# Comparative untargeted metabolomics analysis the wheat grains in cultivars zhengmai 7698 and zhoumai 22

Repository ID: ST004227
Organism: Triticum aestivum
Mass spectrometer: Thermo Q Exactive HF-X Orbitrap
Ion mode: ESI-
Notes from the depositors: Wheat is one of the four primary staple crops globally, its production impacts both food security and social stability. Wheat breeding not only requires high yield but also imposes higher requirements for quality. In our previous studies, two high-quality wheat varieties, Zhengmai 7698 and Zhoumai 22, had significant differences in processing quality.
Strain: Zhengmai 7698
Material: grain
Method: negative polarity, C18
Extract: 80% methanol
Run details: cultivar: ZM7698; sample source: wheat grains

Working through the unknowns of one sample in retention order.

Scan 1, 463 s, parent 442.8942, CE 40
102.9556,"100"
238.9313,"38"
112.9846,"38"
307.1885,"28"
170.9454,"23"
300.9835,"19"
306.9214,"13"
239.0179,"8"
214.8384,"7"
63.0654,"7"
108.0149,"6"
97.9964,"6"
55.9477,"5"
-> Likely inorganic or metal-containing ion.

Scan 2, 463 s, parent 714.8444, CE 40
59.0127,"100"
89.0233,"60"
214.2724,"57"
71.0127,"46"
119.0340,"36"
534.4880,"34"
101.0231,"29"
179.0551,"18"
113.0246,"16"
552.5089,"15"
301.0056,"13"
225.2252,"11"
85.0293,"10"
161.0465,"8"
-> Formula: undetermined. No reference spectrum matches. The spectrum may be mixed.

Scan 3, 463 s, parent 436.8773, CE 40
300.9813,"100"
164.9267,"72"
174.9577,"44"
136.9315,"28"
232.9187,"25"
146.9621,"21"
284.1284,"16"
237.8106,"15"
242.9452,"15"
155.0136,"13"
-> Likely inorganic or metal-containing ion. The spectrum may be mixed.

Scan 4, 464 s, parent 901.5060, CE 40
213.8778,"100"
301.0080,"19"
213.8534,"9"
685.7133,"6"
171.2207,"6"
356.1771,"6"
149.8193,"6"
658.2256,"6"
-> Best ion formula, uncertain: C44H79NaO15P-. This ion alone may not settle the call. Some main peaks are unassigned, so the spectrum may be mixed.

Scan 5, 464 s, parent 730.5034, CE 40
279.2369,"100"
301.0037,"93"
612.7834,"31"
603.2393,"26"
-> Best ion formula, uncertain: C39H73NO9P-. Some main peaks are unassigned, so the spectrum may be mixed.

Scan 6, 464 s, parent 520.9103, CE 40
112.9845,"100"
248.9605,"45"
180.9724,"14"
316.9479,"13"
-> Likely inorganic or metal-containing ion.

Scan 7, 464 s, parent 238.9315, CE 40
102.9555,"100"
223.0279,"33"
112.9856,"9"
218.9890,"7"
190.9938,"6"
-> Reads as salt cluster ion (C3H3O6ClNa3-).

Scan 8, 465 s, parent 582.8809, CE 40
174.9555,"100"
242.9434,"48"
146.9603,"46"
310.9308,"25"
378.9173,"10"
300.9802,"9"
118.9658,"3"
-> Likely inorganic or metal-containing ion.

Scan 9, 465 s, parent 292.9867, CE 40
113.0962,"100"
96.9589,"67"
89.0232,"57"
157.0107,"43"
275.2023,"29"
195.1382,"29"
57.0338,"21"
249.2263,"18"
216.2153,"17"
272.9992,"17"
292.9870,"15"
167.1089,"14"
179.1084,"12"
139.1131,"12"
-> Formula: undetermined. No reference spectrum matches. The spectrum may be mixed.

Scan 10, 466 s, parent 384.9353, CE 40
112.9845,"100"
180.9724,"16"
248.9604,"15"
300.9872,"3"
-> Reads as salt cluster ion (C6O6F9Na2-).

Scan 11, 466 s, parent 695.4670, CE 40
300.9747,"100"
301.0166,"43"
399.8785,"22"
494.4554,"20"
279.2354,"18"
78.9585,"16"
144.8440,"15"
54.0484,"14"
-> Best ion formula, uncertain: C39H68O8P-. This scan alone may not settle the call. Some main peaks are unassigned, so the spectrum may be mixed.

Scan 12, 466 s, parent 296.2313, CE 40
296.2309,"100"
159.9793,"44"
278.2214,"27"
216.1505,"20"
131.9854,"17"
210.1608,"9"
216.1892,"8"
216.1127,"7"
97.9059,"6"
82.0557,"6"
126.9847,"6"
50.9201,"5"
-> Ion formula C18H31O3-; adduct and structure open. The selected precursor is its M+1 isotope peak.

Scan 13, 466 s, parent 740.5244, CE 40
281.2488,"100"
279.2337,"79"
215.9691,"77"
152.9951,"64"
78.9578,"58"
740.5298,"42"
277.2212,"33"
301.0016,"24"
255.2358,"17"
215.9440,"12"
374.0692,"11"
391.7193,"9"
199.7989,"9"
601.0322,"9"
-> Best ion formula, uncertain: C41H75NO8P-.

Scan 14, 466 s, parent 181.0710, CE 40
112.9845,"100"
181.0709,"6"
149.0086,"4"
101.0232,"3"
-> Best ion formula, uncertain: C6H13O6-. Some main peaks are unassigned, so the spectrum may be mixed. The spectrum may be mixed.

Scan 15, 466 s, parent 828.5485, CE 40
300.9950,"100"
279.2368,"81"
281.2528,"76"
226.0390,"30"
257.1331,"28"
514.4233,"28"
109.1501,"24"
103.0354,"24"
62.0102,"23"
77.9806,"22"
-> Best ion formula, uncertain: C42H77F3NO11-. This ion alone may not settle the call. The spectrum may be mixed.
Peak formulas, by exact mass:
514.4233 = C30H57FNO4-
300.9950 = C12H4F3O6-
103.0354 = C5H5F2-
